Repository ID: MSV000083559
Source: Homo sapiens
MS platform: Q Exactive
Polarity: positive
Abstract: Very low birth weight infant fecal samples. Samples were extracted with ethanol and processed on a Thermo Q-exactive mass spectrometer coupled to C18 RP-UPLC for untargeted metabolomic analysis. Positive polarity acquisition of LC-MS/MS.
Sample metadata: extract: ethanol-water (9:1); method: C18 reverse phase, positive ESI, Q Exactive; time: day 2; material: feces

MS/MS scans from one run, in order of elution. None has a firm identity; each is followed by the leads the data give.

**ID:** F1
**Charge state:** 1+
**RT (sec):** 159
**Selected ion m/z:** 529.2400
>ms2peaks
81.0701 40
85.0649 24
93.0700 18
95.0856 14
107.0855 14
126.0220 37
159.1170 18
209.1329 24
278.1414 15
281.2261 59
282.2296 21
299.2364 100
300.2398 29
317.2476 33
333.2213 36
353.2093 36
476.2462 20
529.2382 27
Ion C27H38NaO9+, likely [M+Na]+ of C27H38O9; structure open. Another ion of the same compound would help confirm this. Estimated probability 0.88.
Peaks:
  529.2382 precursor
  353.2093 C21H30NaO3+
  209.1329 C16H17+
  159.1170 C12H15+
  107.0855 C8H11+
  95.0856 C7H11+
  93.0700 C7H9+
  85.0649 C5H9O+
  81.0701 C6H9+

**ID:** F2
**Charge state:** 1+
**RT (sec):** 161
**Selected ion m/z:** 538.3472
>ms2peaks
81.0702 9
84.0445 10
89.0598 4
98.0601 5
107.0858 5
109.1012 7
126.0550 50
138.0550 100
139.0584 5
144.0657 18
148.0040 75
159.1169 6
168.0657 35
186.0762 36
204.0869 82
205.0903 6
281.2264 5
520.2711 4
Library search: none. No formula scored well. Fragments with one fitting formula: 159.1169 C12H15+, 144.0657 C6H10NO3+, 109.1012 C8H13+, 107.0858 C8H11+, 84.0445 C4H6NO+, 81.0702 C6H9+.

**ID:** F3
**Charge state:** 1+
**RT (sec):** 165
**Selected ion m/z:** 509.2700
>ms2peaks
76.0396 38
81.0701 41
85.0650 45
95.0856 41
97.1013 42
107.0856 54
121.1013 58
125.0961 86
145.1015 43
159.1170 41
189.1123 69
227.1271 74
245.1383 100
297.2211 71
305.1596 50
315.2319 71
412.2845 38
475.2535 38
Ion formula probably C25H42NaO9+. Another ion of the same compound would help confirm this. Estimated probability 0.59.
Peaks:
  412.2845 C23H40O6+•
  305.1596 C14H25O7+
  297.2211 C19H30NaO+
  245.1383 C12H21O5+
  189.1123 C9H17O4+
  159.1170 C12H15+
  145.1015 C11H13+
  125.0961 C8H13O+
  121.1013 C9H13+
  107.0856 C8H11+
  97.1013 C7H13+
  95.0856 C7H11+
  85.0650 C5H9O+
  81.0701 C6H9+

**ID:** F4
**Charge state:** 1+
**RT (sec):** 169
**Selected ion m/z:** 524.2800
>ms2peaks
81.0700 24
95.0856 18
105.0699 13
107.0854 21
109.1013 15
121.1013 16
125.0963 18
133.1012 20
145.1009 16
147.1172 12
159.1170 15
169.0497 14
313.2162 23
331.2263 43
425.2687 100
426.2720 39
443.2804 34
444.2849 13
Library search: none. No formula scored well. Fragments with one fitting formula: 159.1170 C12H15+, 147.1172 C11H15+, 145.1009 C11H13+, 133.1012 C10H13+, 121.1013 C9H13+, 109.1013 C8H13+, 107.0854 C8H11+, 105.0699 C8H9+, 95.0856 C7H11+, 81.0700 C6H9+.

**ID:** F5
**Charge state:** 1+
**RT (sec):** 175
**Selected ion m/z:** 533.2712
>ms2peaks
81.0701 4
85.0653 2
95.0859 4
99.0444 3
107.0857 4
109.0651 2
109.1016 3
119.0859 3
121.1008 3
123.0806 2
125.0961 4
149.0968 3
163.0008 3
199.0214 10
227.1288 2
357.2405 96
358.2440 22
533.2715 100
Ion C27H42NaO9+, likely [M+Na]+ of C27H42O9; structure open. Estimated probability 0.84.
Peaks:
  533.2715 precursor
  357.2405 C21H34NaO3+
  199.0214 C6H8NaO6+
  125.0961 C8H13O+
  81.0701 C6H9+
Candidates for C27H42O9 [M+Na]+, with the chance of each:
  17alpha-hydroxypregnanolone glucuronide, CC(=O)C1(O)CCC2C3CCC4CC(OC5OC(C(=O)O)C(O)C(O)C5O)CCC4(C)C3CCC21C: 8%
  CC12CCC(O)CC1CCC1C2CCC2(C)C(C(=O)COC3OC(C(=O)O)C(O)C(O)C3O)CCC12: 6%
  not listed: 86%

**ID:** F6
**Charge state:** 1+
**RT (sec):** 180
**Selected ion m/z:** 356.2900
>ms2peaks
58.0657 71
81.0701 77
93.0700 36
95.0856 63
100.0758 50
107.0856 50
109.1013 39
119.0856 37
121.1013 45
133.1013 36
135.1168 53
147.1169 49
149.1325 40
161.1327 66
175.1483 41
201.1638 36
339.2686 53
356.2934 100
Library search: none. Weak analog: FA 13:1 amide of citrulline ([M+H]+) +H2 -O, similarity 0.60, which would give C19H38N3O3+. No formula scored well. Fragments with one fitting formula: 161.1327 C12H17+, 149.1325 C11H17+, 147.1169 C11H15+, 135.1168 C10H15+, 133.1013 C10H13+, 121.1013 C9H13+, 119.0856 C9H11+, 109.1013 C8H13+, 107.0856 C8H11+, 95.0856 C7H11+, 93.0700 C7H9+, 81.0701 C6H9+, 58.0657 C3H8N+.

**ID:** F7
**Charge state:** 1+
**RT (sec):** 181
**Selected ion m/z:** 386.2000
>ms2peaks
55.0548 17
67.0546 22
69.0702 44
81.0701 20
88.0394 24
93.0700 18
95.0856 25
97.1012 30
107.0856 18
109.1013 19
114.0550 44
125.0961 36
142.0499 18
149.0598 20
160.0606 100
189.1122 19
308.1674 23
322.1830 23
Ion formula probably C19H32NO5S+. Estimated probability 0.50.
Peaks:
  322.1830 C18H28NO2S+ (CH2O2 + H2O lost)
  308.1674 C17H26NO2S+ (C2H6O3 lost)
  189.1122 C9H17O4+
  160.0606 C6H10NO4+
  149.0598 C9H9O2+
  142.0499 C6H8NO3+
  125.0961 C8H13O+
  114.0550 C5H8NO2+
  109.1013 C8H13+
  107.0856 C8H11+
  97.1012 C7H13+
  95.0856 C7H11+
  93.0700 C7H9+
  88.0394 C3H6NO2+
  81.0701 C6H9+
  69.0702 C5H9+
  67.0546 C5H7+
  55.0548 C4H7+

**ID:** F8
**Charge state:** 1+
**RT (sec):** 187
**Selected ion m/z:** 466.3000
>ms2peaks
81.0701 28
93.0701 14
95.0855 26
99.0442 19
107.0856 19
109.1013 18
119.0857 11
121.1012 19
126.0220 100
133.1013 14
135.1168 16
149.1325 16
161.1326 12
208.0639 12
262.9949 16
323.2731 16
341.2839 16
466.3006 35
Ion formula probably C26H44NO4S+. This scan alone may not settle the call. Estimated probability 0.79.
Peaks:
  466.3006 precursor
  341.2839 C24H37O+
  323.2731 C24H35+
  208.0639 C7H14NO4S+
  161.1326 C12H17+
  149.1325 C11H17+
  135.1168 C10H15+
  133.1013 C10H13+
  126.0220 C2H8NO3S+
  121.1012 C9H13+
  119.0857 C9H11+
  109.1013 C8H13+
  107.0856 C8H11+
  99.0442 C5H7O2+
  95.0855 C7H11+
  93.0701 C7H9+
  81.0701 C6H9+

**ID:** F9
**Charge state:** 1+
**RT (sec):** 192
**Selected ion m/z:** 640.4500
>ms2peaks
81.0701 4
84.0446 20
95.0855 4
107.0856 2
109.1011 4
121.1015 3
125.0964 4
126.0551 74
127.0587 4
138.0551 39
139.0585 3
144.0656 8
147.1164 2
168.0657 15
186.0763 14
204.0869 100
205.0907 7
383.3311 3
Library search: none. No formula scored well. Fragments with one fitting formula: 144.0656 C6H10NO3+, 84.0446 C4H6NO+. Possible markers: 84.0446 (glutamate or glutamine fragment).

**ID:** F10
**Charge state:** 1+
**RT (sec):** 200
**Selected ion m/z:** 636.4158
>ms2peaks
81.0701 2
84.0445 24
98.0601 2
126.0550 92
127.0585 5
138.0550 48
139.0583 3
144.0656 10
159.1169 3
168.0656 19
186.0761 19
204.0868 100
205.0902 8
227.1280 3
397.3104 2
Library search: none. No formula scored well. Fragments with one fitting formula: 144.0656 C6H10NO3+, 84.0445 C4H6NO+. Possible markers: 84.0445 (glutamate or glutamine fragment).

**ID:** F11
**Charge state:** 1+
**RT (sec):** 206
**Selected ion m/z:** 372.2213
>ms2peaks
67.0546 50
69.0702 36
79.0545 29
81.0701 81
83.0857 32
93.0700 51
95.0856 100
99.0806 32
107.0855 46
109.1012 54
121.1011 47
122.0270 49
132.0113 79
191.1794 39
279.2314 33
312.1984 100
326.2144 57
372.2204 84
Ion C19H34NO4S+, likely [M+H]+ of C19H33NO4S; structure open. Estimated probability 0.86.
Peaks:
  372.2204 precursor
  326.2144 C18H32NO2S+ (CH2O2 lost)
  312.1984 C17H30NO2S+ (C2H4O2 lost)
  279.2314 C18H31O2+ (CH3NO2S lost)
  191.1794 C14H23+
  132.0113 C4H6NO2S+
  122.0270 C3H8NO2S+
  121.1011 C9H13+
  109.1012 C8H13+
  107.0855 C8H11+
  99.0806 C6H11O+
  95.0856 C7H11+
  93.0700 C7H9+
  83.0857 C6H11+
  81.0701 C6H9+
  79.0545 C6H7+
  69.0702 C5H9+
  67.0546 C5H7+

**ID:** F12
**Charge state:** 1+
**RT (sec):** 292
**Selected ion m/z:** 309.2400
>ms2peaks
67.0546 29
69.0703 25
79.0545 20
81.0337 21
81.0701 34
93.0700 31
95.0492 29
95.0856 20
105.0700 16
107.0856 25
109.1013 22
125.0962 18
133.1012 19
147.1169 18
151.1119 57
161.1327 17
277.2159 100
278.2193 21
Probably FA 18:3;O methyl ester, C19H32O3, as [M+H]+. Estimated probability 0.75.
Peaks:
  277.2159 C18H29O2+ (CH4O lost)
  161.1327 C12H17+
  151.1119 C10H15O+
  147.1169 C11H15+
  133.1012 C10H13+
  125.0962 C8H13O+
  109.1013 C8H13+
  107.0856 C8H11+
  105.0700 C8H9+
  95.0856 C7H11+
  95.0492 C6H7O+
  93.0700 C7H9+
  81.0701 C6H9+
  81.0337 C5H5O+
  79.0545 C6H7+
  69.0703 C5H9+
  67.0546 C5H7+

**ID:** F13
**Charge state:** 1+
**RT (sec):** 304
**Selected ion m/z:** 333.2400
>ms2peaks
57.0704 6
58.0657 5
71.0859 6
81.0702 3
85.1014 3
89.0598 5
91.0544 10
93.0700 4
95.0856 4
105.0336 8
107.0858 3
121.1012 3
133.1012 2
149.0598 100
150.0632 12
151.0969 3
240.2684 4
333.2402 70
Ion formula probably C21H33O3+. This scan alone may not settle the call. Estimated probability 0.62.
Peaks:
  333.2402 precursor
  149.0598 C9H9O2+
  105.0336 C7H5O+
  95.0856 C7H11+
  91.0544 C7H7+
  71.0859 C5H11+
  57.0704 C4H9+

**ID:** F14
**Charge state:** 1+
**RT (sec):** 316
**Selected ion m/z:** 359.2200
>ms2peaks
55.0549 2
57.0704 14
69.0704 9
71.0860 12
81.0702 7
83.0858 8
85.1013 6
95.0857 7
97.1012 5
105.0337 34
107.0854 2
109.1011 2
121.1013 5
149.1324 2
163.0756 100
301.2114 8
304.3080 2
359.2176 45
Ion formula probably C22H31O4+. Possibly formed in the source. Estimated probability 0.67.
Peaks:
  163.0756 C10H11O2+
  121.1013 C9H13+
  105.0337 C7H5O+
  97.1012 C7H13+
  95.0857 C7H11+
  85.1013 C6H13+
  83.0858 C6H11+
  81.0702 C6H9+
  71.0860 C5H11+
  69.0704 C5H9+
  57.0704 C4H9+

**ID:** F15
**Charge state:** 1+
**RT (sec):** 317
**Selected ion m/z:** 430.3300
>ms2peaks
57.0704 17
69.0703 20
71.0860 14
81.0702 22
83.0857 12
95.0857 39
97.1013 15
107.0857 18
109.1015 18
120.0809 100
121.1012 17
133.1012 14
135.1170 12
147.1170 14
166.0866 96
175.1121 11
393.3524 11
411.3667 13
A weak lead: FA 18:1 amide of phenylalanine, C27H43NO3, [M+H]+. Estimated probability 0.60.
Peaks:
  175.1121 C12H15O+
  166.0866 C9H12NO2+
  147.1170 C11H15+
  135.1170 C10H15+
  133.1012 C10H13+
  121.1012 C9H13+
  120.0809 C8H10N+
  109.1015 C8H13+
  107.0857 C8H11+
  97.1013 C7H13+
  95.0857 C7H11+
  83.0857 C6H11+
  81.0702 C6H9+
  71.0860 C5H11+
  69.0703 C5H9+
  57.0704 C4H9+

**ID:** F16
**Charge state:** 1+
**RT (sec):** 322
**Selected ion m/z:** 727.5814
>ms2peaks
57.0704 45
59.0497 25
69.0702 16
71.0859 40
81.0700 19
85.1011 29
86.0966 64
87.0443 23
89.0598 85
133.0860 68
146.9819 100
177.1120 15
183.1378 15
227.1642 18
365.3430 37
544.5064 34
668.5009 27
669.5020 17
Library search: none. No formula scored well. Fragments with one fitting formula: 89.0598 C4H9O2+, 87.0443 C4H7O2+, 86.0966 C5H12N+, 85.1011 C6H13+, 81.0700 C6H9+, 71.0859 C5H11+, 69.0702 C5H9+, 59.0497 C3H7O+, 57.0704 C4H9+. Possible markers: 89.0598 (polyethylene glycol unit), 86.0966 (leucine or isoleucine immonium).

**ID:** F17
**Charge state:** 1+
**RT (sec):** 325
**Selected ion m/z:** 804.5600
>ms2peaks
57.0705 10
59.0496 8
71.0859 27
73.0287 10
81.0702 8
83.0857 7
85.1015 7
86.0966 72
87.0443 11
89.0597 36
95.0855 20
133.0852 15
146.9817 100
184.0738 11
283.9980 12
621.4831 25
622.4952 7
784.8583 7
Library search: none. No formula scored well. Fragments with one fitting formula: 95.0855 C7H11+, 89.0597 C4H9O2+, 87.0443 C4H7O2+, 86.0966 C5H12N+, 85.1015 C6H13+, 83.0857 C6H11+, 81.0702 C6H9+, 73.0287 C3H5O2+, 71.0859 C5H11+, 59.0496 C3H7O+, 57.0705 C4H9+. Possible markers: 89.0597 (polyethylene glycol unit).

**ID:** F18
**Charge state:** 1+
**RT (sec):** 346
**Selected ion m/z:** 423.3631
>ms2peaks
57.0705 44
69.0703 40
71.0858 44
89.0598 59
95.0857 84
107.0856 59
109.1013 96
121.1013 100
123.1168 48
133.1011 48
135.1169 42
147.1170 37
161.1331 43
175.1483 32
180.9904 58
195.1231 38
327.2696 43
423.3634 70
Ion formula probably C30H47O+. Estimated probability 0.55.
Peaks:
  423.3634 precursor
  327.2696 C23H35O+ (C7H12 lost)
  175.1483 C13H19+
  161.1331 C12H17+
  147.1170 C11H15+
  135.1169 C10H15+
  133.1011 C10H13+
  123.1168 C9H15+
  121.1013 C9H13+
  109.1013 C8H13+
  107.0856 C8H11+
  95.0857 C7H11+
  71.0858 C5H11+
  69.0703 C5H9+
  57.0705 C4H9+

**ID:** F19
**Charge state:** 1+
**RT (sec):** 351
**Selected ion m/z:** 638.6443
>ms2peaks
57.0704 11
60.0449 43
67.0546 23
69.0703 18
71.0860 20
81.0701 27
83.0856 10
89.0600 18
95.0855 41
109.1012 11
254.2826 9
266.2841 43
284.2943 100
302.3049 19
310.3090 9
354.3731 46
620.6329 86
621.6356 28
A weak lead: Cer 41:0;O2, C41H83NO3, [M+H]+. Estimated probability 0.62.
Peaks:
  620.6329 C41H82NO2+ (H2O lost)
  354.3731 C23H48NO+
  310.3090 C20H40NO+
  302.3049 C18H40NO2+
  284.2943 C18H38NO+
  266.2841 C18H36N+
  254.2826 C17H36N+
  109.1012 C8H13+
  95.0855 C7H11+
  83.0856 C6H11+
  81.0701 C6H9+
  71.0860 C5H11+
  69.0703 C5H9+
  67.0546 C5H7+
  60.0449 C2H6NO+
  57.0704 C4H9+

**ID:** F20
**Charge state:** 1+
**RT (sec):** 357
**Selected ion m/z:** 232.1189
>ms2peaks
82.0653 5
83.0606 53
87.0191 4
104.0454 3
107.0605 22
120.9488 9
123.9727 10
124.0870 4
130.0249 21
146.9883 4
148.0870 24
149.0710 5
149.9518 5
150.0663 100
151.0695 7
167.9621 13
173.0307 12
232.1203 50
Ion C11H14N5O+, likely [M+H]+ of C11H13N5O; structure open. Estimated probability 0.84.
Peaks:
  232.1203 precursor
  150.0663 C7H8N3O+ (C4H6N2 lost)
  149.0710 C8H9N2O+ (C3H5N3 lost)
  148.0870 C8H10N3+ (C3H4N2O lost)
  124.0870 C6H10N3+
  107.0605 C6H7N2+
  83.0606 C4H7N2+
  82.0653 C5H8N+

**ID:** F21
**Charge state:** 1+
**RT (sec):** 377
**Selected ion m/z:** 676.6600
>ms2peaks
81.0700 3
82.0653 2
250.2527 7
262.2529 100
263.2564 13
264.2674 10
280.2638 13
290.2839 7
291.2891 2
A weak lead: Cer 44:2;O2, C44H85NO3, [M+H]+. Estimated probability 0.65.
Peaks:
  290.2839 C20H36N+
  280.2638 C18H34NO+
  264.2674 C18H34N+
  262.2529 C18H32N+
  250.2527 C17H32N+

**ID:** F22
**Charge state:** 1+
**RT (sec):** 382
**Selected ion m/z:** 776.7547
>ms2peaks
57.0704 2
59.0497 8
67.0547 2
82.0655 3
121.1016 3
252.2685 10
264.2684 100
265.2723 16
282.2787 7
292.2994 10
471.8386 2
Ion C50H98NO4+, likely [M+H]+ of C50H97NO4; structure open. Estimated probability 0.76.
Peaks:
  292.2994 C20H38N+
  282.2787 C18H36NO+
  264.2684 C18H34N+
  252.2685 C17H34N+
  59.0497 C3H7O+

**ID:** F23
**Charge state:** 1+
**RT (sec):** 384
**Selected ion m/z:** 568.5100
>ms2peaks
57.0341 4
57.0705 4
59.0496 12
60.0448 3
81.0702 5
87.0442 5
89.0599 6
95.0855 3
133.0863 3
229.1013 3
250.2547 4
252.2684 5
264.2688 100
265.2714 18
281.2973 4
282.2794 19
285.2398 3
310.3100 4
A weak lead: Cer 38:5;O2, C38H67NO3, [M+H-H2O]+. Estimated probability 0.65.
Peaks:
  310.3100 C20H40NO+
  282.2794 C18H36NO+
  264.2688 C18H34N+
  252.2684 C17H34N+
  87.0442 C4H7O2+
  81.0702 C6H9+
  59.0496 C3H7O+
  57.0341 C3H5O+

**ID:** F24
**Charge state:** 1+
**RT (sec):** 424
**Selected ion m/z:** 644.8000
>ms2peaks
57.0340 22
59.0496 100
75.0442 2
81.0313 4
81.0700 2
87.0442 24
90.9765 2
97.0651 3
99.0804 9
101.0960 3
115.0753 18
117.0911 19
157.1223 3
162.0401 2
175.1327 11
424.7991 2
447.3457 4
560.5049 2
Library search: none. No formula scored well. Fragments with one fitting formula: 87.0442 C4H7O2+, 59.0496 C3H7O+, 57.0340 C3H5O+.

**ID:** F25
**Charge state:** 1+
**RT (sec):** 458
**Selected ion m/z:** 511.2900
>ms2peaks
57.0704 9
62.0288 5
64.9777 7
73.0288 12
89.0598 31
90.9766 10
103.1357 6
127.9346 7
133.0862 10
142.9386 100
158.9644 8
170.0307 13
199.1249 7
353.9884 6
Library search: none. No formula scored well. Fragments with one fitting formula: 89.0598 C4H9O2+, 73.0288 C3H5O2+, 57.0704 C4H9+. Possible markers: 89.0598 (polyethylene glycol unit).
